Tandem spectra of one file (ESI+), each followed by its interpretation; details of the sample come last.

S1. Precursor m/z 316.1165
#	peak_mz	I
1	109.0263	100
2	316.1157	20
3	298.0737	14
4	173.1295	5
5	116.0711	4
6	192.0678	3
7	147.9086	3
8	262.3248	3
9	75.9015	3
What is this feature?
Tentative composition C15H19NNaO5+. This ion alone may not settle the call. Retention time: 1.2 min.

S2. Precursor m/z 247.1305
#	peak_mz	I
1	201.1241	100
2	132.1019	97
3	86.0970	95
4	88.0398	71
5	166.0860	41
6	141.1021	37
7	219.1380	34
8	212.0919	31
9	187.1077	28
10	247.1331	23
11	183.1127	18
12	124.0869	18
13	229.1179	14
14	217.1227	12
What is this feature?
Fragments with one fitting formula: 141.1021 C7H13N2O+, 132.1019 C6H14NO2+, 124.0869 C6H10N3+, 88.0398 C3H6NO2+, 86.0970 C5H12N+. Possible markers: 86.0970 (leucine or isoleucine immonium). Retention time: 1.3 min.

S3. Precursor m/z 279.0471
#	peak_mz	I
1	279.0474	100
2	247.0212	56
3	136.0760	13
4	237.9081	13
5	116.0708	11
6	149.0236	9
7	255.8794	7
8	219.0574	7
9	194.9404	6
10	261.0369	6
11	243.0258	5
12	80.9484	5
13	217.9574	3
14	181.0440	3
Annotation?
Tentative composition C11H12NaO7+. This ion alone may not settle the call. Retention time: 1.3 min.

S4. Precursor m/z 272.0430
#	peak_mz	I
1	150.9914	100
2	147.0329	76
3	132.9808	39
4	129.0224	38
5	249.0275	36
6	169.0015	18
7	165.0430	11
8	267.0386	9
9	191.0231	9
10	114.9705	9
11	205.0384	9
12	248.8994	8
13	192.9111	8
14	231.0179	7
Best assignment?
Likely calcium adduct ion: CaC9H14NO6+. Retention time: 1.3 min.

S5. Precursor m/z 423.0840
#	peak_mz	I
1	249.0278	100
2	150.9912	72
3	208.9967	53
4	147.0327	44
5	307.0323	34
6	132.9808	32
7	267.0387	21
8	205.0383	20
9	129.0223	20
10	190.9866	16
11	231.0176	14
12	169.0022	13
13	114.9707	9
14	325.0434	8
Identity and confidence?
Likely calcium adduct ion: CaC14H23O12+. Retention time: 1.4 min.

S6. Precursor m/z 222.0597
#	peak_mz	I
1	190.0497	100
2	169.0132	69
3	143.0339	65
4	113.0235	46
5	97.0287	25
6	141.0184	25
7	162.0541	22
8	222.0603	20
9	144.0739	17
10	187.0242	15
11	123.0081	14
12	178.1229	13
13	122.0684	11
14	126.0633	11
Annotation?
Likely formula C7H8O7 ([M+NH4]+, ion C7H12NO7+). A better scan would help confirm this. Retention time: 1.4 min.

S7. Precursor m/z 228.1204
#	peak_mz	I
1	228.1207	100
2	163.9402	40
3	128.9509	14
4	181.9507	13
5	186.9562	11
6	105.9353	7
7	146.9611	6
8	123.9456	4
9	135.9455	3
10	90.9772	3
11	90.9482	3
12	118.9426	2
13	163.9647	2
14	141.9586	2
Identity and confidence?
Reads as inorganic or metal-containing ion. Retention time: 1.5 min.

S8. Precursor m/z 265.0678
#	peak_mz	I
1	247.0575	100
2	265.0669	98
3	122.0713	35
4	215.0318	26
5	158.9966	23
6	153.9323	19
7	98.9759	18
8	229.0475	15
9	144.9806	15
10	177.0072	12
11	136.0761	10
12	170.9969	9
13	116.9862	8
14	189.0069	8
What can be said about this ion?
Ranked ion formulas (unconfirmed): C9H9N6O4+ 0.24. Losses from the precursor: H2O to 247.0575, 2 H2O to 229.0475. Fragments with one fitting formula: 122.0713 C6H8N3+. Retention time: 1.5 min.

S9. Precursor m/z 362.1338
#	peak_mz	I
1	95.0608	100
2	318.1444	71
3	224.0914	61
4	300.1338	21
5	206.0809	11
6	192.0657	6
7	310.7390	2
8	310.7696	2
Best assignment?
Ranked ion formulas (unconfirmed): C17H20N3O6+ 0.32. Losses from the precursor: CO2 to 318.1444. Fragments with one fitting formula: 95.0608 C5H7N2+. Retention time: 1.7 min.

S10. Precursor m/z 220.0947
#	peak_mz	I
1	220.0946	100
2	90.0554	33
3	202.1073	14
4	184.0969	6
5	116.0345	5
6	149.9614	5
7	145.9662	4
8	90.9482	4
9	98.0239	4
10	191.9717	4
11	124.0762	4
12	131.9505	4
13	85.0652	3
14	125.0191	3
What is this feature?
Tentative composition C10H15NNaO3+. This ion alone may not settle the call. Retention time: 1.8 min.

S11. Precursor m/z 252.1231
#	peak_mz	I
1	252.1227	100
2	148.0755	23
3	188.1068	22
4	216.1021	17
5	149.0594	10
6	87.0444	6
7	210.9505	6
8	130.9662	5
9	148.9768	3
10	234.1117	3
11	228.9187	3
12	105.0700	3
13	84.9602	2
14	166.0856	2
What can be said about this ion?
Likely formula C13H17NO4 ([M+H]+, ion C13H18NO4+). Retention time: 1.9 min.

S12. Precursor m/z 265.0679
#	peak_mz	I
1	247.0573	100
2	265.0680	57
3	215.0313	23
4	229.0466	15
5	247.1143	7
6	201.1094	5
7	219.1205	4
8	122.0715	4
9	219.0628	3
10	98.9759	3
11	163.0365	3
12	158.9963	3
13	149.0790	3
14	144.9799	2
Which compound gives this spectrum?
Likely formula C11H14O6 ([M+Na]+, ion C11H14NaO6+). A better scan would help confirm this. Retention time: 1.9 min.
Possible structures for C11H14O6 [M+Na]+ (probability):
COC(=O)C1=COC(O)C2C1C=CC2(O)CO (0.14)
COC(=O)C1=COC(O)C2C(C)=CC(O)C12O (0.04)
COC(=O)C1=COC(O)=C2C(C)(O)CCC12O (0.03)
COC(=O)C1=COC(O)C2C(CO)=CCC12O (in silico) (0.03)
none of these (0.76)

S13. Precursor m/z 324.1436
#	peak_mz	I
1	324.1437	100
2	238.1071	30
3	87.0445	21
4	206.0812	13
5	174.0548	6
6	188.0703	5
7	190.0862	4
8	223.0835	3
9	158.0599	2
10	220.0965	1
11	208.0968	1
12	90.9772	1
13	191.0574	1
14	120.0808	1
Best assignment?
Tentative composition C16H22NO6+. Retention time: 2.0 min.

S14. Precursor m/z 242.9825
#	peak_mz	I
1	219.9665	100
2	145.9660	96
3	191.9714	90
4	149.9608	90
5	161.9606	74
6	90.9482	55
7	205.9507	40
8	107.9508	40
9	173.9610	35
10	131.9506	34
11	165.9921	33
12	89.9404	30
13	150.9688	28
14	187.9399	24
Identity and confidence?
Reads as inorganic or metal-containing ion. Retention time: 2.1 min.

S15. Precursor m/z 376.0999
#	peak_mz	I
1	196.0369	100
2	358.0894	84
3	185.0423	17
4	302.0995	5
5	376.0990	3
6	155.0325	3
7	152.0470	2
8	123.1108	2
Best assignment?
Tentative composition C16H19NNaO8+. Retention time: 2.3 min.
Possible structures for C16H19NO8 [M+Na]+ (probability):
O=C(O)C(O)c1cn(C2OC(CO)C(O)C(O)C2O)c2ccccc12 (in silico) (0.16)
none of these (0.84)

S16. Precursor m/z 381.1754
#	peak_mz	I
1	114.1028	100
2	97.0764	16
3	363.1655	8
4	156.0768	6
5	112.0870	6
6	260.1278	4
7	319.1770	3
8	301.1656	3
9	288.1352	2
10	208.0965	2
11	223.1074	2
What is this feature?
Tentative composition C16H29O10+. This ion alone may not settle the call. Retention time: 2.4 min.

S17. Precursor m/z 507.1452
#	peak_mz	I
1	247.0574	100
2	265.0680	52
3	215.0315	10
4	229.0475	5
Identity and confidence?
Tentative composition C22H28NaO12+. Retention time: 2.5 min.

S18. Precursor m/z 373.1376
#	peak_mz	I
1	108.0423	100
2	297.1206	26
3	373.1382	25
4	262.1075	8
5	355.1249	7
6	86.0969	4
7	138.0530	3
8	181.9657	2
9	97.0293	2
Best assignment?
Tentative composition C17H22N2NaO6+. This ion alone may not settle the call. Retention time: 2.5 min.

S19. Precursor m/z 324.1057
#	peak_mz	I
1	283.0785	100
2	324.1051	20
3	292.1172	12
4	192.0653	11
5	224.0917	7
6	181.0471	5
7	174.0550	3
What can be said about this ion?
Tentative composition C13H19NNaO7+. This ion alone may not settle the call. Retention time: 2.5 min.

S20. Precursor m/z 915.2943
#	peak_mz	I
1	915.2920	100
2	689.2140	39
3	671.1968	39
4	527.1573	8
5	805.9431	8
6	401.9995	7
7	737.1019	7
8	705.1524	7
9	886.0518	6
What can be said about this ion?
Tentative composition C35H56NaO26+. This ion alone may not settle the call. Retention time: 2.6 min.

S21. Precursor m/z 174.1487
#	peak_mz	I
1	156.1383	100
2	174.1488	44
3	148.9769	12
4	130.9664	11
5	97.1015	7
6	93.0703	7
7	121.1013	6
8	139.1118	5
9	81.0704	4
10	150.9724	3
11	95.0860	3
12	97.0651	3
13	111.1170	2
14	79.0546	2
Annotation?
Tentatively 9-aminononanoic acid, NCCCCCCCCC(=O)O (C9H19NO2, [M+H]+). Retention time: 2.6 min.
Possible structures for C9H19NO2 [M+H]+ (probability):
9-aminononanoic acid, NCCCCCCCCC(=O)O (0.64)
none of these (0.36)

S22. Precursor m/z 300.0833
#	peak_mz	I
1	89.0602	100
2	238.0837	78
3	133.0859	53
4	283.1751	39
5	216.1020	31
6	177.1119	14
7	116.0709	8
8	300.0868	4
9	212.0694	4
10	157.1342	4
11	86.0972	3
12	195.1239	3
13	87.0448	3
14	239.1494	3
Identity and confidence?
Ranked ion formulas (unconfirmed): C9H19NO8P+ 0.11. Fragments with one fitting formula: 133.0859 C6H13O3+, 116.0709 C5H10NO2+, 89.0602 C4H9O2+. Possible markers: 133.0859 (polyethylene glycol unit), 89.0602 (polyethylene glycol unit). Retention time: 2.7 min.

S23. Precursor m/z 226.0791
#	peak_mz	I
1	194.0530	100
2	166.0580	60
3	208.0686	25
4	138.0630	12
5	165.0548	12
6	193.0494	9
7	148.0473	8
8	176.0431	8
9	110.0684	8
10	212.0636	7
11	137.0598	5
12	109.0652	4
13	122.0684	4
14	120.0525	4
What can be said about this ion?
Ion formula C11H13O5+; adduct and structure open. The selected precursor is its M+1 isotope peak. Retention time: 2.7 min.

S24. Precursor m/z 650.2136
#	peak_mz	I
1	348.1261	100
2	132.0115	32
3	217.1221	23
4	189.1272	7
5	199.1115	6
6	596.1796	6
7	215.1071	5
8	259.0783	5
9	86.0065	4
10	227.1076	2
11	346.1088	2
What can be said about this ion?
Ranked ion formulas (unconfirmed): C31H37N3NaO9S+ 0.13. Retention time: 2.7 min.

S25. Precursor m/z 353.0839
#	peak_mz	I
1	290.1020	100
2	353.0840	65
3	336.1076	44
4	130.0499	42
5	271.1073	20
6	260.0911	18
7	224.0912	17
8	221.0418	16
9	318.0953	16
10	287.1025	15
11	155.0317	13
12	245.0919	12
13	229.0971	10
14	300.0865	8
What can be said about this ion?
Losses from the precursor: C5H8O4 to 221.0418. Fragments with one fitting formula: 130.0499 C5H8NO3+. Retention time: 2.7 min.

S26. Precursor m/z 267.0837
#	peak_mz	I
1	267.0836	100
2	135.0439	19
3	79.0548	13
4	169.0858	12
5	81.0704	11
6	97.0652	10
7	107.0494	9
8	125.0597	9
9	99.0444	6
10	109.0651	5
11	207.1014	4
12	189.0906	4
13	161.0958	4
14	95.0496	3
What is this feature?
Tentative composition C11H16NaO6+. Retention time: 2.7 min.
Possible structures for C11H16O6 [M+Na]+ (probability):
tensyuic acid F, C=C(C(=O)O)C(CCCC(=O)OCC)C(=O)O (0.21)
tensyuic acid A, C=C(C(=O)O)C(CCCC(=O)OC)C(=O)OC (0.05)
none of these (0.74)

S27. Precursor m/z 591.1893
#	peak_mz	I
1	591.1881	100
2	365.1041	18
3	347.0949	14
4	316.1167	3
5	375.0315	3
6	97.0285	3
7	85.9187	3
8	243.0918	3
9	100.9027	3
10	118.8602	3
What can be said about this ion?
Tentative composition C23H36NaO16+. Retention time: 2.7 min.

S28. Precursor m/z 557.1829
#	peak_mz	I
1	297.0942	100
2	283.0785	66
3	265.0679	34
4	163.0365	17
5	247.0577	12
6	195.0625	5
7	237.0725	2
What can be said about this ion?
Tentative composition C23H34NaO14+. Retention time: 2.7 min.

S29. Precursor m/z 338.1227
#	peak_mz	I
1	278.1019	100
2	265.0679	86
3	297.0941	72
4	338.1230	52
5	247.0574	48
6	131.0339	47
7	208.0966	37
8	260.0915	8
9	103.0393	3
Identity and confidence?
Tentative composition C16H20NO7+. Retention time: 2.8 min.

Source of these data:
Organism or sample type: Stachytarpheta cayennensis
Acquired on: Q Exactive
Material: plant
Latitude and longitude as deposited: 21.63 N, 158.04 W
Method: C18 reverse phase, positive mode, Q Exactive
Extract: methanol-water (4:1)
Title: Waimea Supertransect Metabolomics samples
